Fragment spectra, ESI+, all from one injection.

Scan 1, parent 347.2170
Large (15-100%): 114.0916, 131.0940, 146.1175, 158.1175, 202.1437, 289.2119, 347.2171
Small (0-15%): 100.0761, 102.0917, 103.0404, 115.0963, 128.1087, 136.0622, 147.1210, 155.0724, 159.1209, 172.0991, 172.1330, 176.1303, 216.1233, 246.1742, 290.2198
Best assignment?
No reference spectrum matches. Candidate ion formulas, none certain: C16H31N2O6+, score 0.31. Low-mass fragments fit 128.1087 C7H14NO+. RT = 23 s

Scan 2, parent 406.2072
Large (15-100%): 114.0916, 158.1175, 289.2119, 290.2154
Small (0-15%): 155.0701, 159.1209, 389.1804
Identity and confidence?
Composition C18H32NO9+; not identified further. Class: Carboxylic acids and derivatives. This scan alone may not settle the call. (p = 0.97). RT = 16 s.
Fragment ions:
- 389.1804 = C18H29O9+ loss of NH3
- 158.1175 = C8H16NO2+

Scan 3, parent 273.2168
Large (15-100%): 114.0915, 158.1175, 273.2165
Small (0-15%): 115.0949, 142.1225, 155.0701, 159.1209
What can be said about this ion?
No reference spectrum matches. Candidate ion formulas, none certain: C14H29N2O3+, score 0.31. RT = 20 s

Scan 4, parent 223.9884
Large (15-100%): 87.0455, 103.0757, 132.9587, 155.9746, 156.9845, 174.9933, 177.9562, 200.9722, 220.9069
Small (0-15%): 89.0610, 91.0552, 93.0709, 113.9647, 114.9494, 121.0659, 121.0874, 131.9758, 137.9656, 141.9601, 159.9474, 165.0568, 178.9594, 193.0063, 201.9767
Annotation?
Likely inorganic or metal-containing ion. (p = 0.80). RT = 13 s

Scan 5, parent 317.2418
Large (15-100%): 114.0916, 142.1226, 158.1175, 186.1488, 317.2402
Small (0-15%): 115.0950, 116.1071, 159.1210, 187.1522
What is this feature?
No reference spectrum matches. Candidate ion formulas, none certain: C16H33N2O4+, score 0.35. RT = 20 s

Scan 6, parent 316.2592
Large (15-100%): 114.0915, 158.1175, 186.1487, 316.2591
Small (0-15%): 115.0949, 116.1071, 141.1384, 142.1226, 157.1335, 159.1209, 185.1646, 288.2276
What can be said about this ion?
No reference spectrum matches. Candidate ion formulas, none certain: C16H34N3O3+, score 0.49. RT = 24 s

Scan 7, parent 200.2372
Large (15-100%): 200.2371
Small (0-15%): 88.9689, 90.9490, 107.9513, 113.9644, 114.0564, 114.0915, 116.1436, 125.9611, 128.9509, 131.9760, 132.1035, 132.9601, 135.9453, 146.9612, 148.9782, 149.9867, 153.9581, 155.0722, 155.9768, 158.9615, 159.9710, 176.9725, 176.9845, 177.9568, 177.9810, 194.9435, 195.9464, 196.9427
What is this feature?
Ion formula probably C13H30N+. This scan alone may not settle the call. RT = 14 s

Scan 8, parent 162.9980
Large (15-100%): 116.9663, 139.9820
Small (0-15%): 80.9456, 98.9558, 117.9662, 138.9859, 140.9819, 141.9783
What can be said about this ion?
Likely inorganic or metal-containing ion. (p = 0.80). RT = 13 s

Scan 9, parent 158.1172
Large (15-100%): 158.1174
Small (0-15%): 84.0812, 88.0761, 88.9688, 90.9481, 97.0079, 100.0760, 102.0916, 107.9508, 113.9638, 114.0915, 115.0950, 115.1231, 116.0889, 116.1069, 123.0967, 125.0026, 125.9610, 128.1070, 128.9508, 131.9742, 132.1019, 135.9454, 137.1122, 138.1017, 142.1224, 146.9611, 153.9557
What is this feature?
Likely formula C8H15NO2 ([M+H]+, ion C8H16NO2+). RT = 17 s

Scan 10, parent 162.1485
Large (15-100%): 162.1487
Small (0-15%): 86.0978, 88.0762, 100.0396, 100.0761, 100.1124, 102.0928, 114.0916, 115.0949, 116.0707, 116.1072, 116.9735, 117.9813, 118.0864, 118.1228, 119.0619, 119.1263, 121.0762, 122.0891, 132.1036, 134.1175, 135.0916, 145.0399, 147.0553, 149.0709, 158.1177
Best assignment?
Tentatively diethyl-bis(2-hydroxyethyl)azanium, CC[N+](CC)(CCO)CCO (C8H20NO2, [M]+). This scan alone may not settle the call. (p = 0.51). RT = 22 s.
Chance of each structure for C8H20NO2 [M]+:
- diethyl-bis(2-hydroxyethyl)azanium, CC[N+](CC)(CCO)CCO 0.51
- something else 0.49
Fragment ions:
- 162.1487 = C8H20NO2+ (precursor)
- 134.1175 = C6H16NO2+ loss of C2H4
- 132.1036 = C6H14NO2+ loss of C2H6
- 118.1228 = C6H16NO+ loss of C2H4O
- 118.0864 = C5H12NO2+ loss of C3H8
- 116.1072 = C6H14NO+ loss of C2H6O
- 114.0916 = C6H12NO+ loss of C2H8O
- 102.0928 = C5H12NO+ loss of C3H8O
- 100.1124 = C6H14N+ loss of C2H6O2
- 100.0761 = C5H10NO+ loss of C3H10O
- 88.0762 = C4H10NO+ loss of C4H10O
- 86.0978 = C5H12N+ loss of C3H8O2

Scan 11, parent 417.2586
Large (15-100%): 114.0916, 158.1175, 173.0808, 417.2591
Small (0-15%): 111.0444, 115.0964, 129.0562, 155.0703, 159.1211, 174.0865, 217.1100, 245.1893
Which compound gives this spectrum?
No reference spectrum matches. Candidate ion formulas, none certain: C20H37N2O7+, score 0.32. RT = 28 s

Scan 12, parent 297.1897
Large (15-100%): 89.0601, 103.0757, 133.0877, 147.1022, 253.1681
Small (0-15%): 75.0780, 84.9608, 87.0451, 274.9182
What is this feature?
Likely formula C13H28O7 ([M+H]+, ion C13H29O7+). This scan alone may not settle the call. (p = 0.85). RT = 16 s.
Chance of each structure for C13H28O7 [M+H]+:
- hexaethylene glycol monomethyl ether, COCCOCCOCCOCCOCCOCCO 0.38
- something else 0.62
Fragment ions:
- 147.1022 = C7H15O3+ loss of C6H14O4
- 133.0877 = C6H13O3+ loss of C7H16O4
- 103.0757 = C5H11O2+ loss of C8H18O5
- 89.0601 = C4H9O2+
- 87.0451 = C4H7O2+

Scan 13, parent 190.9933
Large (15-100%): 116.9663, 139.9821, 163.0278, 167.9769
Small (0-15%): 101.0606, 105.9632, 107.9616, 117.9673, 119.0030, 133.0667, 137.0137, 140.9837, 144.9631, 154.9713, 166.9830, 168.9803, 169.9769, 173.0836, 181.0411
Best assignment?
Likely inorganic or metal-containing ion. (p = 0.80). RT = 13 s

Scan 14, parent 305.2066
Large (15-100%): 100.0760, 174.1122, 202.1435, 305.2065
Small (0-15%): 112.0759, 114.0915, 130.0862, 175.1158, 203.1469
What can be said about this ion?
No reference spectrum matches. Candidate ion formulas, none certain: C14H29N2O5+, score 0.57. The first would be C14H28N2O5 as [M+H]+. Assuming C14H29N2O5+: peaks explained: 202.1435 C10H20NO3+, 174.1122 C8H16NO3+, 130.0862 C6H12NO2+, 114.0915 C6H12NO+, 112.0759 C6H10NO+, 100.0760 C5H10NO+. RT = 19 s

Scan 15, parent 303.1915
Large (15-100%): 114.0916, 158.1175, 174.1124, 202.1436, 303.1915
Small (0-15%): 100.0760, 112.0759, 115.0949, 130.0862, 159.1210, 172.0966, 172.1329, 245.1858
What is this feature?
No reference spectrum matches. Candidate ion formulas, none certain: C14H27N2O5+, score 0.28. RT = 24 s

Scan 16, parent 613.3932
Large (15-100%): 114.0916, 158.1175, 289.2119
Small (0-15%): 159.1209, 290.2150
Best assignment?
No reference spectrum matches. No formula scored well. RT = 21 s

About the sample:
Species: Homo sapiens
Mass spectrometer: Q Exactive
Preparation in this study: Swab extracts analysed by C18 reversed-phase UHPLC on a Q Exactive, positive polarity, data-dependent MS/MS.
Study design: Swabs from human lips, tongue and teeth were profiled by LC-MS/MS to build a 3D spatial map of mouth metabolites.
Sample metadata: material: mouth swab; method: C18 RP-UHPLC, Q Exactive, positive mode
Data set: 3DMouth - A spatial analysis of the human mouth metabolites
Keywords: Human, Swab, Mouth, Teeth
